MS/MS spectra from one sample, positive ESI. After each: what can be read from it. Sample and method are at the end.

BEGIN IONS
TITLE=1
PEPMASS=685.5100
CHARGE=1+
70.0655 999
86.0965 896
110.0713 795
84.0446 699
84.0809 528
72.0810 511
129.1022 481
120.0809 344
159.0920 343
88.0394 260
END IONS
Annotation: Ranked ion formulas (unconfirmed): C36H69N4O8+ (score 0.61, explains 100%). Under C36H69N4O8+: peaks explained: 159.0920 C10H11N2+, 129.1022 C6H13N2O+, 120.0809 C8H10N+, 110.0713 C5H8N3+, 88.0394 C3H6NO2+, 86.0965 C5H12N+, 84.0809 C5H10N+, 84.0446 C4H6NO+, 72.0810 C4H10N+, 70.0655 C4H8N+. RT = 243 s

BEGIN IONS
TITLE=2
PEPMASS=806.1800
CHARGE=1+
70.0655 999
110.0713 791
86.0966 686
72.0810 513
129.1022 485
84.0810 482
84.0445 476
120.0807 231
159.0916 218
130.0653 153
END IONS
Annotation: Low-mass fragments fit 159.0916 C10H11N2+, 130.0653 C9H8N+, 129.1022 C6H13N2O+, 120.0807 C8H10N+, 110.0713 C5H8N3+, 86.0966 C5H12N+, 84.0810 C5H10N+, 84.0445 C4H6NO+, 72.0810 C4H10N+, 70.0655 C4H8N+. RT = 249 s

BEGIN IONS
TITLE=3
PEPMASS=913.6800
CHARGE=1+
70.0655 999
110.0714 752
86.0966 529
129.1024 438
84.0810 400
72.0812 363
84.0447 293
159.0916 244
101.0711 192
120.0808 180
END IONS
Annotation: Low-mass fragments fit 159.0916 C10H11N2+, 129.1024 C6H13N2O+, 120.0808 C8H10N+, 110.0714 C5H8N3+, 101.0711 C4H9N2O+, 86.0966 C5H12N+, 84.0810 C5H10N+, 84.0447 C4H6NO+, 72.0812 C4H10N+, 70.0655 C4H8N+. RT = 250 s

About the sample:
Source: Mus musculus
Acquired on: Q Exactive
Extract: methanol-water (1:1)
Method: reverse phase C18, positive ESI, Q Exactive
Study: ABX 3D Mouse Plates 1-16
